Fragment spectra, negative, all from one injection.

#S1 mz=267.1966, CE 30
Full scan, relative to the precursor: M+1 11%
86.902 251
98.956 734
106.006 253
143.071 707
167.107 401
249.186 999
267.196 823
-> A weak lead: FA 16:2;O, C16H28O3, [M-H]-. Estimated probability 0.67. RT 1.5 min.
Peak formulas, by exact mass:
  143.071 C7H11O3-
  167.107 C10H15O2-
  249.186 C16H25O2- loss of H2O
  267.196 C16H27O3- (precursor)

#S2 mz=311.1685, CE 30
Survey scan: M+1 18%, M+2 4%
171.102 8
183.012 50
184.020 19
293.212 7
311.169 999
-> Tentatively 4-undecan-3-ylbenzenesulfonic acid, CCCCCCCCC(CC)c1ccc(S(=O)(=O)O)cc1 or a related isomer (C17H28O3S, [M-H]-). Estimated probability 0.51. RT 1.7 min.
Peak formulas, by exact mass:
  171.102 C9H15O3-
  183.012 C8H7O3S-
  184.020 C8H8O3S-•
  311.169 C17H27O3S- (precursor)
Structure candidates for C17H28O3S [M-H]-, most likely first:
  0.37 4-undecan-3-ylbenzenesulfonic acid, CCCCCCCCC(CC)c1ccc(S(=O)(=O)O)cc1
  0.10 4-undecylbenzenesulfonic acid, CCCCCCCCCCCc1ccc(S(=O)(=O)O)cc1
  0.04 4-undecan-2-ylbenzenesulfonic acid, CCCCCCCCCC(C)c1ccc(S(=O)(=O)O)cc1
  0.03 C11-LAS, CCCCCCC(CCCC)c1ccc(S(=O)(=O)O)cc1
  0.46 not listed

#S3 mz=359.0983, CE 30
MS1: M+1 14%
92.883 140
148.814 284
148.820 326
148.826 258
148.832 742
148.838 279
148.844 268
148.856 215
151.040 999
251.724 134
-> Ion C15H19O10-, likely [M+HCOO]- of C14H18O8; structure open. Much of the strong signal is not assigned to this ion. RT 2.1 min.

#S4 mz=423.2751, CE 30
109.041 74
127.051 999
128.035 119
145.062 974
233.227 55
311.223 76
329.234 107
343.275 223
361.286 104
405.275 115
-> Not annotated. The spectrum may be mixed. RT 1.4 min.

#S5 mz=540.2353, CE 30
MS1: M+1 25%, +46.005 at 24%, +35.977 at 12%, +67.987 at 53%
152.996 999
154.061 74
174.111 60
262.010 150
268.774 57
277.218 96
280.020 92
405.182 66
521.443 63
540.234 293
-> Tentative composition C24H40NNaO9P-. This ion alone may not settle the call. Estimated probability 0.57. RT 1.4 min.
Peak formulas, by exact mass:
  262.010 C6H10NNaO7P-
  277.218 C18H29O2-
  280.020 C6H12NNaO8P-
  540.234 C24H40NNaO9P- (precursor)

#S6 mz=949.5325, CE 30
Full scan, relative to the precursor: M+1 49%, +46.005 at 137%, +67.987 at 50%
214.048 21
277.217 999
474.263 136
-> Tentative composition C46H83N2O14P2-. Estimated probability 0.52. RT 1.7 min.
Peak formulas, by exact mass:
  277.217 C18H29O2-

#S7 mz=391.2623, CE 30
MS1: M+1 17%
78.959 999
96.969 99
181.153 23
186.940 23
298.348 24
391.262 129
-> Ion C20H40O5P-, likely [M-H]- of C20H41O5P; structure open. Estimated probability 0.90. RT 1.5 min.
Peak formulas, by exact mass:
  78.959 O3P-
  96.969 H2O4P-
  391.262 C20H40O5P- (precursor)

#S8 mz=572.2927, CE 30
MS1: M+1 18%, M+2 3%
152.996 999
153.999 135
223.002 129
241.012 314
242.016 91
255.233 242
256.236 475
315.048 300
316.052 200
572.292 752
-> Ion formula C25H48O12P-; adduct and structure open. What was isolated is the M+1 isotope of that ion. Estimated probability 0.98. RT 2.0 min.

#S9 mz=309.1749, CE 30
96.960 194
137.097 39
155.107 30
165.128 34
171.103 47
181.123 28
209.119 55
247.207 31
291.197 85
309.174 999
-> Tentatively C12-ae1s (tentative), CCCCCCCCCCCCOCCOS(=O)(=O)O or a related isomer (C14H30O5S, [M-H]-). The call may need more than this one scan. Estimated probability 0.50. The spectrum may be mixed. RT 1.6 min.
Peak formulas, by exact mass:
  96.960 HO4S-
  137.097 C9H13O-
  155.107 C9H15O2-
  165.128 C11H17O-
  171.103 C9H15O3-
  181.123 C11H17O2-
  209.119 C12H17O3-
  309.174 C14H29O5S- (precursor)
Structure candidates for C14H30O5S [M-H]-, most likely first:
  0.50 C12-ae1s (tentative), CCCCCCCCCCCCOCCOS(=O)(=O)O
  0.50 not listed

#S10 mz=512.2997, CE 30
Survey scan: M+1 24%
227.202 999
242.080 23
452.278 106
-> A weak lead: LPC 14:0, C22H46NO7P, [M+HCOO]-. Estimated probability 0.67. RT 1.8 min.
Peak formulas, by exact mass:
  227.202 C14H27O2-
  452.278 C21H43NO7P- loss of C2H4O2

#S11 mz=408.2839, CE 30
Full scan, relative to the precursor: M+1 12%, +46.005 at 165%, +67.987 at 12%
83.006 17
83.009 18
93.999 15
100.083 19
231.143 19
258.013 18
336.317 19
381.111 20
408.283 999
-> Ion formula C24H39O5-; adduct and structure open. What was isolated is the M+1 isotope of that ion. RT 1.3 min.

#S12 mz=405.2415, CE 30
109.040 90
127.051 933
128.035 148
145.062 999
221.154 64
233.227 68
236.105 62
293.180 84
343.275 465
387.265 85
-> No confident match or formula. The spectrum may be mixed. RT 2.1 min.

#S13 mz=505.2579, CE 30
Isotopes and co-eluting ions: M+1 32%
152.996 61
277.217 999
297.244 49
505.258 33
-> A weak lead: LPG 18:3, C24H43O9P, [M-H]-. Estimated probability 0.52. RT 1.4 min.
Peak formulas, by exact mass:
  152.996 C3H6O5P-
  277.217 C18H29O2-
  297.244 C18H33O3-
  505.258 C24H42O9P- (precursor)

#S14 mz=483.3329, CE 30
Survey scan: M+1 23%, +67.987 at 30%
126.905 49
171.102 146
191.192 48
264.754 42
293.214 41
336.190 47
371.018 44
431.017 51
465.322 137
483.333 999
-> Tentative composition C27H47O7-. RT 1.9 min.

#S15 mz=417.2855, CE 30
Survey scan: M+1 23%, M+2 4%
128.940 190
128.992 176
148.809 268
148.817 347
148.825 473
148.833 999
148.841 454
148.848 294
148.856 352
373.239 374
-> Tentative composition C22H41O7-. This ion alone may not settle the call. Much of the strong signal is not assigned to this ion. RT 1.7 min.

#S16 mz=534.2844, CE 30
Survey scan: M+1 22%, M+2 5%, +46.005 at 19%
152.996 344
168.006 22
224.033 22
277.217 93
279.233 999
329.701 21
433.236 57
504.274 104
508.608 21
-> Tentative composition C23H46NNaO9P-. This ion alone may not settle the call. Estimated probability 0.87. RT 1.9 min.
Peak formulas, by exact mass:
  277.217 C18H29O2-
  279.233 C18H31O2-

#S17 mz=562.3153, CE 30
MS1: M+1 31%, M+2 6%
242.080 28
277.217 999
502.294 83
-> Ion C27H49NO9P-, likely [M+HCOO]- of C26H48NO7P; structure open. Class: Glycerophospholipids. Estimated probability 0.94. RT 1.8 min.
Peak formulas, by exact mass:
  277.217 C18H29O2-
  502.294 C25H45NO7P- loss of C2H4O2

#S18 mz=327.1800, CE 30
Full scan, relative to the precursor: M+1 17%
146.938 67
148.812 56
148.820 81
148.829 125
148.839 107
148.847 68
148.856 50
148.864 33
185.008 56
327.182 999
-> Tentative composition C18H29O3S-. What was isolated is the M+2 isotope of that ion. RT 2.1 min.

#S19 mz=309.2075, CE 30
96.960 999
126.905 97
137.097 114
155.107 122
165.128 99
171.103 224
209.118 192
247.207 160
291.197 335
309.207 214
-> Ion formula C18H29O4-; adduct and structure open. Estimated probability 1.00. The spectrum may be mixed. RT 1.6 min.
Peak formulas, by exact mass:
  137.097 C9H13O-
  155.107 C9H15O2-
  165.128 C11H17O-
  171.103 C9H15O3-
  209.118 C12H17O3-
  247.207 C17H27O- loss of CH2O3
  291.197 C18H27O3- loss of H2O
  309.207 C18H29O4- (precursor)

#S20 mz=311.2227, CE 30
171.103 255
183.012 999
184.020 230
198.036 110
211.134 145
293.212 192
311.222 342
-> Ion formula C18H31O4-; adduct and structure open. The spectrum may be mixed. RT 1.7 min.

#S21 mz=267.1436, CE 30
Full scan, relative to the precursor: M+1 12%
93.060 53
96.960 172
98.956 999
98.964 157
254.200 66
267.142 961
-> Likely inorganic or metal-containing ion. Estimated probability 0.80. RT 1.3 min.

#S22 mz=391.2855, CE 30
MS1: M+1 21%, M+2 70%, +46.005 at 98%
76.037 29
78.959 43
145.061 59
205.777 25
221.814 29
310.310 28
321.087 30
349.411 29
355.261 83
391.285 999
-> Tentative composition C24H39O4-. RT 2.0 min.

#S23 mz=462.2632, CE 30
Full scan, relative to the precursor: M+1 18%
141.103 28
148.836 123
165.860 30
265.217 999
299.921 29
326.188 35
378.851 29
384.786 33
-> A weak lead: LPE 17:2, C22H42NO7P, [M-H]-. Estimated probability 0.57. RT 1.9 min.
Peak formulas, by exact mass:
  265.217 C17H29O2-

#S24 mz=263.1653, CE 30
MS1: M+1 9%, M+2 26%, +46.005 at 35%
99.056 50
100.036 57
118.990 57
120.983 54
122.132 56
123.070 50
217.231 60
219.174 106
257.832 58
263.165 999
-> Ion formula C16H23O3-; adduct and structure open. A better scan would help confirm this. RT 1.3 min.

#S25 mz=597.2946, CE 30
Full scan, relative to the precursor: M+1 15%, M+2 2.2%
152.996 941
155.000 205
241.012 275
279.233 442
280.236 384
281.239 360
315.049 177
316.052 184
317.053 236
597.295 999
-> Tentative composition C27H48O12P-. What was isolated is the M+2 isotope of that ion. Estimated probability 0.72. RT 1.7 min.

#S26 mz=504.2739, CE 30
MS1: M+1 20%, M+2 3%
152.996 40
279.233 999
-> Ion C24H43NO8P-, likely [M-H]- of C24H44NO8P; structure open. Class: Glycerophospholipids. A better scan would help confirm this. Estimated probability 0.78. RT 1.9 min.
Peak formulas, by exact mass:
  152.996 C3H6O5P-
  279.233 C18H31O2-
Structure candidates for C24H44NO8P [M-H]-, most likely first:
  0.10 CCCCCC=CCC=CCCCCCCCC(=O)OCC(O)COP(=O)(O)OCCNC=O (in silico)
  0.07 CCCCC=CCC=CCCCCCCCC(=O)NCCOP(=O)(O)OCC(O)COC(C)=O
  0.83 not listed

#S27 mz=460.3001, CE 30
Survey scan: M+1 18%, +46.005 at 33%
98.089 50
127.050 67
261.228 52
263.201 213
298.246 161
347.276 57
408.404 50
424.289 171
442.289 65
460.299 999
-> Ion formula C24H43O8-; adduct and structure open. What was isolated is the M+1 isotope of that ion. RT 1.4 min.

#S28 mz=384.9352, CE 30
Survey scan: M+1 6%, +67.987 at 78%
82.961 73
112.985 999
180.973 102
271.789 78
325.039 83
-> Likely inorganic or metal-containing ion. Estimated probability 0.65. RT 2.2 min.

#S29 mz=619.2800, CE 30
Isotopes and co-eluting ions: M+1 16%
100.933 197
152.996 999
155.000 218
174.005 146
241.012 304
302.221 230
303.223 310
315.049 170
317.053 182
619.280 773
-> A weak lead: LPI 20:5, C29H47O12P, [M-H]-. What was isolated is the M+2 isotope of that ion. Estimated probability 0.67. RT 1.3 min.

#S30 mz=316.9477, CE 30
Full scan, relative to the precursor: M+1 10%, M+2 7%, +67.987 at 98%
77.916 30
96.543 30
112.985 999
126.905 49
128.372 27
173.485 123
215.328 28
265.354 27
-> Likely inorganic or metal-containing ion. A better scan would help confirm this. Estimated probability 0.78. RT 2.2 min.

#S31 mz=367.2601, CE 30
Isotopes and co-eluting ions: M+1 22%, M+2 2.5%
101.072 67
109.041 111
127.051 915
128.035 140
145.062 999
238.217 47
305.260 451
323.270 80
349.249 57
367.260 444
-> A weak lead: FA 15:1 amide of glutamine, C20H36N2O4, [M-H]-. Estimated probability 0.62. RT 2.0 min.
Peak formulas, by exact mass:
  101.072 C4H9N2O-
  109.041 C5H5N2O-
  127.051 C5H7N2O2-
  128.035 C5H6NO3-
  145.062 C5H9N2O3-
  238.217 C15H28NO-
  305.260 C19H33N2O- loss of CH2O3
  323.270 C19H35N2O2- loss of CO2
  349.249 C20H33N2O3- loss of H2O
  367.260 C20H35N2O4- (precursor)

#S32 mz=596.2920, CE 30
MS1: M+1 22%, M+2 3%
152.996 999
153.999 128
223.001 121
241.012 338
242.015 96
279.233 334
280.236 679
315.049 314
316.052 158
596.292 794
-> Ion formula C27H48O12P-; adduct and structure open. Class: Glycerophospholipids. What was isolated is the M+1 isotope of that ion. Estimated probability 0.98. RT 1.7 min.

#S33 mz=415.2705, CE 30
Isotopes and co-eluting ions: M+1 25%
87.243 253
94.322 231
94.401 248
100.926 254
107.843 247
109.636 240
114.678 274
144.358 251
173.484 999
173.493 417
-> Tentative composition C22H39O7-. Much of the strong signal is not assigned to this ion. RT 1.5 min.

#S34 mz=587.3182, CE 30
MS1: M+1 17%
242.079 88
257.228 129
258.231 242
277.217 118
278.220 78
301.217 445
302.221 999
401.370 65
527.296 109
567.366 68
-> Ion formula C29H49NO9P-; adduct and structure open. What was isolated is the M+1 isotope of that ion. RT 1.7 min.

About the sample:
Organism: Helicoverpa armigera
Acquired on: Thermo Fusion Tribrid Orbitrap
Preparation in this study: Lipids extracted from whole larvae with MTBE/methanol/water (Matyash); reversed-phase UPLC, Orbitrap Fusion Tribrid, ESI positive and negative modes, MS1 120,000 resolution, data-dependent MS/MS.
Run details: method: negative mode; treatment: artificial diet with rCanPI-7 protease inhibitor; time: early response (0.5-6 h); material: whole larvae; medium: artificial diet
Project: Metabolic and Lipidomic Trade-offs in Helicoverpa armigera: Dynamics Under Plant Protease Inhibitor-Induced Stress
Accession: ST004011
